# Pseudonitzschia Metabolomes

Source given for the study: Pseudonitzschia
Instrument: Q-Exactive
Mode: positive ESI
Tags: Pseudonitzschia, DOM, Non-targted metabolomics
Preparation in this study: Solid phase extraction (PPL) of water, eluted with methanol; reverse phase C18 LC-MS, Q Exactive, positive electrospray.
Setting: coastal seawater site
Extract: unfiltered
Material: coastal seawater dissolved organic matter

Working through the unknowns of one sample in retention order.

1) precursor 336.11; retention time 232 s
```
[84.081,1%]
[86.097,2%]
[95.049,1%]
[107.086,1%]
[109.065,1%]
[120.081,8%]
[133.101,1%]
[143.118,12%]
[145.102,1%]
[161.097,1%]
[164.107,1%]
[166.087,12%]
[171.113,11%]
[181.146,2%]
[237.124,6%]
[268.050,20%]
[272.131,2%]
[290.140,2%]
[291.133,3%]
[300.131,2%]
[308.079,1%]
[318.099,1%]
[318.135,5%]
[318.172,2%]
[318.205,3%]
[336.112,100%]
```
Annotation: Low-mass fragments fit 171.113 C8H15N2O2+, 143.118 C7H15N2O+, 133.101 C10H13+, 120.081 C8H10N+, 107.086 C8H11+, 86.097 C5H12N+, 84.081 C5H10N+. Often a marker: 120.081 (phenylalanine immonium); isomers are possible. No confident formula. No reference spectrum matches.

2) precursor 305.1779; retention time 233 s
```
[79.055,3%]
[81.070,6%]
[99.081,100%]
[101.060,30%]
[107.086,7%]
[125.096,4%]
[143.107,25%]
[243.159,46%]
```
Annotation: Low-mass fragments fit 143.107 C8H15O2+, 107.086 C8H11+, 101.060 C5H9O2+, 99.081 C6H11O+, 81.070 C6H9+. No confident formula. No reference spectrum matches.

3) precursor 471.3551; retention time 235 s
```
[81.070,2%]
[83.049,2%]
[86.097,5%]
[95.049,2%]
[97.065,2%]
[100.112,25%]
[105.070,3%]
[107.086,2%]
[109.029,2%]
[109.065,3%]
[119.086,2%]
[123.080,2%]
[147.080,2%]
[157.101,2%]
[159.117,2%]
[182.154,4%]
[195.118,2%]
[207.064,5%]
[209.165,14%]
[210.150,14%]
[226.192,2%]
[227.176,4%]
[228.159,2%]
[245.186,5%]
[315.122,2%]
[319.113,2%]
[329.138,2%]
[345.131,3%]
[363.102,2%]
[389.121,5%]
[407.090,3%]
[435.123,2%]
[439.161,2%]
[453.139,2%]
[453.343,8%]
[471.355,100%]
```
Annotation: Low-mass fragments fit 159.117 C12H15+, 157.101 C12H13+, 119.086 C9H11+, 109.065 C7H9O+, 109.029 C6H5O2+, 107.086 C8H11+, 105.070 C8H9+, 100.112 C6H14N+, 95.049 C6H7O+, 86.097 C5H12N+, 83.049 C5H7O+, 81.070 C6H9+. Often a marker: 86.097 (leucine or isoleucine immonium); isomers are possible. No confident formula. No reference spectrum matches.

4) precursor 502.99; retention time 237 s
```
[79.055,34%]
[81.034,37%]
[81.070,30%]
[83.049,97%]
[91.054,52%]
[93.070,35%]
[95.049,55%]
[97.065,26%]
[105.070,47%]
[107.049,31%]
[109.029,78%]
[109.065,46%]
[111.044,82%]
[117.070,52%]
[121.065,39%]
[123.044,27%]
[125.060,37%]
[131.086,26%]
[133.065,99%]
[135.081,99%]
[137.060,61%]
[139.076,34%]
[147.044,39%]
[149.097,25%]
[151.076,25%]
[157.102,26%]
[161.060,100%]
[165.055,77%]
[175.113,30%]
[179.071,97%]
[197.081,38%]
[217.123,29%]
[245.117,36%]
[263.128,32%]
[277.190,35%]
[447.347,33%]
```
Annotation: Low-mass fragments fit 157.102 C12H13+, 151.076 C9H11O2+, 149.097 C10H13O+, 135.081 C9H11O+, 131.086 C10H11+, 125.060 C7H9O2+, 123.044 C7H7O2+, 117.070 C9H9+, 111.044 C6H7O2+, 109.065 C7H9O+, 109.029 C6H5O2+, 107.049 C7H7O+, 105.070 C8H9+, 97.065 C6H9O+, 95.049 C6H7O+, 93.070 C7H9+, 91.054 C7H7+, 83.049 C5H7O+, 81.070 C6H9+, 81.034 C5H5O+, 79.055 C6H7+. Often a marker: 91.054 (benzyl or tropylium); isomers are possible. No confident formula. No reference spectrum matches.

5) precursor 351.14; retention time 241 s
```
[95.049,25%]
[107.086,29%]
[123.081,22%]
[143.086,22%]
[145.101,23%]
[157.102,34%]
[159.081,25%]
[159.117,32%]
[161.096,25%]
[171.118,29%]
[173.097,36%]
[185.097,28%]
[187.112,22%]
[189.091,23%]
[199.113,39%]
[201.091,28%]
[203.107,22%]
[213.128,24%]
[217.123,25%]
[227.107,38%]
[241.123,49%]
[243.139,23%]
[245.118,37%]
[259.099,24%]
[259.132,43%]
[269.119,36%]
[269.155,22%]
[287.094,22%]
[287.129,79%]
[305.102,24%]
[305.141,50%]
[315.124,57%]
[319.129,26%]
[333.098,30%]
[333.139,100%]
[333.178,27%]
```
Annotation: Low-mass fragments fit 171.118 C13H15+, 159.117 C12H15+, 157.102 C12H13+, 145.101 C11H13+, 143.086 C11H11+, 123.081 C8H11O+, 107.086 C8H11+, 95.049 C6H7O+. No confident formula. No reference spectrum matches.

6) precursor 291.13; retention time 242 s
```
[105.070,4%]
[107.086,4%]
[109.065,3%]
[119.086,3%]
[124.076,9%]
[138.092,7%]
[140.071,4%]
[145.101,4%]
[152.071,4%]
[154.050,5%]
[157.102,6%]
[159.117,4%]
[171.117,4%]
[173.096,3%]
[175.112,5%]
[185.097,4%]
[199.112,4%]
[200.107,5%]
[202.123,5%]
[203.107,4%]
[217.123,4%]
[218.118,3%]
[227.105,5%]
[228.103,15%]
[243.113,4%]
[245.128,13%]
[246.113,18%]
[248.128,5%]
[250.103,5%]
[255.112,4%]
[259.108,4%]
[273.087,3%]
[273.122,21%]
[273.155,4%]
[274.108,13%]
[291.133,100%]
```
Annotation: Low-mass fragments fit 154.050 C7H8NO3+, 152.071 C8H10NO2+, 140.071 C7H10NO2+, 138.092 C8H12NO+, 124.076 C7H10NO+, 119.086 C9H11+, 109.065 C7H9O+, 107.086 C8H11+, 105.070 C8H9+. No confident formula. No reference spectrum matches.

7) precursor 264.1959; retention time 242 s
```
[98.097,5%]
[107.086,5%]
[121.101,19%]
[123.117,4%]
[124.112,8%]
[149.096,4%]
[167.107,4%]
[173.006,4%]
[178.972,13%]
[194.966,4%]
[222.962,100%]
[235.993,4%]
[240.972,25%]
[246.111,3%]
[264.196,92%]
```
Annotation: Low-mass fragments fit 124.112 C8H14N+, 121.101 C9H13+, 107.086 C8H11+, 98.097 C6H12N+. No confident formula. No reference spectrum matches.

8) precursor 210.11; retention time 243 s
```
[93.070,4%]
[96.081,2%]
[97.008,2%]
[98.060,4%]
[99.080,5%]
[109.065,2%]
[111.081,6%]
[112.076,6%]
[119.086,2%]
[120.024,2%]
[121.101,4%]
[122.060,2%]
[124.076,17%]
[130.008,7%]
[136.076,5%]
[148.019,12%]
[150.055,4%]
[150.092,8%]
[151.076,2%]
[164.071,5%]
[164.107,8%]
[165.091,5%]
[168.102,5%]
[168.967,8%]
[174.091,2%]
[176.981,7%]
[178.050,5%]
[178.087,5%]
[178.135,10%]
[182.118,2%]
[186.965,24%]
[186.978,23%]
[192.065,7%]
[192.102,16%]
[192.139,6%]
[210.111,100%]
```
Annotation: Low-mass fragments fit 112.076 C6H10NO+, 111.081 C7H11O+, 98.060 C5H8NO+, 96.081 C6H10N+. No confident formula. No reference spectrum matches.

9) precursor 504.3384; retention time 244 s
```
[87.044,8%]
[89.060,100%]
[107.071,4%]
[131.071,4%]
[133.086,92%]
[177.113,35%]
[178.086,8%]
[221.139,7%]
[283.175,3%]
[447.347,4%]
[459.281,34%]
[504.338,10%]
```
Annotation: Low-mass fragments fit 133.086 C6H13O3+, 89.060 C4H9O2+, 87.044 C4H7O2+. Often a marker: 133.086 (polyethylene glycol unit), 89.060 (polyethylene glycol unit); isomers are possible. No confident formula. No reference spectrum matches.

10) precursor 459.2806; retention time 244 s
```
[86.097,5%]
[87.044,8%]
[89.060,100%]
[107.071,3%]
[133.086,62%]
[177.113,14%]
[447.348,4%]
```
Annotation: Low-mass fragments fit 133.086 C6H13O3+, 89.060 C4H9O2+, 87.044 C4H7O2+, 86.097 C5H12N+. Often a marker: 133.086 (polyethylene glycol unit), 89.060 (polyethylene glycol unit); isomers are possible. No confident formula. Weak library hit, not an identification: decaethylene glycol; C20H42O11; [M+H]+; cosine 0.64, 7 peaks.

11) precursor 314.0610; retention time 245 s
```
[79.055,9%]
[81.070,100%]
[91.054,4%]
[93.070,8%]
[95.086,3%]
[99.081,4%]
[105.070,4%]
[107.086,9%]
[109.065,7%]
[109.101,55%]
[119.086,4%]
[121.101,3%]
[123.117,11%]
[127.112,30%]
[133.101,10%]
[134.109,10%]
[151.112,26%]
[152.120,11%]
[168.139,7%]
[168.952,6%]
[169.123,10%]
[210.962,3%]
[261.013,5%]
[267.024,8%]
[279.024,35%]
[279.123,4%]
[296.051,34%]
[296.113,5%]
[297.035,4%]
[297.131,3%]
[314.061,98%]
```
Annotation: Low-mass fragments fit 109.101 C8H13+, 109.065 C7H9O+, 107.086 C8H11+, 93.070 C7H9+, 81.070 C6H9+, 79.055 C6H7+. No confident formula. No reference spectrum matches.

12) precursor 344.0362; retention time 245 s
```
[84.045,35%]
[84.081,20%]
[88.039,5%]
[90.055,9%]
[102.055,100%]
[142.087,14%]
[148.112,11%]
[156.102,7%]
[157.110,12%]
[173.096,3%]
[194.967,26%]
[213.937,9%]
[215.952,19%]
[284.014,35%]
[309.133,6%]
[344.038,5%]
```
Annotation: Low-mass fragments fit 142.087 C7H12NO2+, 102.055 C4H8NO2+, 90.055 C3H8NO2+, 88.039 C3H6NO2+, 84.081 C5H10N+, 84.045 C4H6NO+. Often a marker: 84.081 (lysine or pipecolate immonium), 84.045 (glutamate or glutamine fragment); isomers are possible. No confident formula. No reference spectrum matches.

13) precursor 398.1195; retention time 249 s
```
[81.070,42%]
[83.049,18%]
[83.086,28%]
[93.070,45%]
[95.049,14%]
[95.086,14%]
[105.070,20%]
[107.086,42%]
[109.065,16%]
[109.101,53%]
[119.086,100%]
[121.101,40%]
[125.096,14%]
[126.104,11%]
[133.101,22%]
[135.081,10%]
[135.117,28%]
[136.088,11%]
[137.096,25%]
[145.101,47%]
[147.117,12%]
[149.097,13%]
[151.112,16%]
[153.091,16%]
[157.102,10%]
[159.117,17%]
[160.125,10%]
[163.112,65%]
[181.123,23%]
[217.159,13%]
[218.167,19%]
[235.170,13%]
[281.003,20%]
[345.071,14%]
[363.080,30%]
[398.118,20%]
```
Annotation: Low-mass fragments fit 163.112 C11H15O+, 159.117 C12H15+, 157.102 C12H13+, 151.112 C10H15O+, 149.097 C10H13O+, 147.117 C11H15+, 145.101 C11H13+, 137.096 C9H13O+, 135.117 C10H15+, 135.081 C9H11O+, 133.101 C10H13+, 125.096 C8H13O+, 121.101 C9H13+, 119.086 C9H11+, 109.101 C8H13+, 109.065 C7H9O+, 107.086 C8H11+, 105.070 C8H9+, 95.086 C7H11+, 95.049 C6H7O+, 93.070 C7H9+, 83.086 C6H11+, 83.049 C5H7O+, 81.070 C6H9+. No confident formula. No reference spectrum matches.

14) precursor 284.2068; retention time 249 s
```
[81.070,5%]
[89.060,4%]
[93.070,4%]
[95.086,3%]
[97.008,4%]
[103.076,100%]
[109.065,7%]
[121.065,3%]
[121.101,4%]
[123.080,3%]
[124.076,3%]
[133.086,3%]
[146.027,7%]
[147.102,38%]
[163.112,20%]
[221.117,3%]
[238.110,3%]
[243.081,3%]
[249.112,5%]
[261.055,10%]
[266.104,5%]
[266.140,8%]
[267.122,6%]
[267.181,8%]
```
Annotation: No confident formula. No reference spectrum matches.

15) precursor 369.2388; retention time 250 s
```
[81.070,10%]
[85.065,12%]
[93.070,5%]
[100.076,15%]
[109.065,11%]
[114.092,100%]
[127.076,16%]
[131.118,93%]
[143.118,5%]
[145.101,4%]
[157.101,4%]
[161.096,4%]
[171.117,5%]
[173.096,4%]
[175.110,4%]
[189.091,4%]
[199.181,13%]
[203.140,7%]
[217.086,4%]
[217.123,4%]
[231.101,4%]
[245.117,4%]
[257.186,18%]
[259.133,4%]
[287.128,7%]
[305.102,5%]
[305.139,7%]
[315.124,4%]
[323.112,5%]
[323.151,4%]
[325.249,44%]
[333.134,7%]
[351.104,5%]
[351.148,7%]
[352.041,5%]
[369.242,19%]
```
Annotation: Low-mass fragments fit 131.118 C6H15N2O+, 127.076 C7H11O2+, 114.092 C6H12NO+, 109.065 C7H9O+, 100.076 C5H10NO+, 93.070 C7H9+, 85.065 C5H9O+, 81.070 C6H9+. No confident formula. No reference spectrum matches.
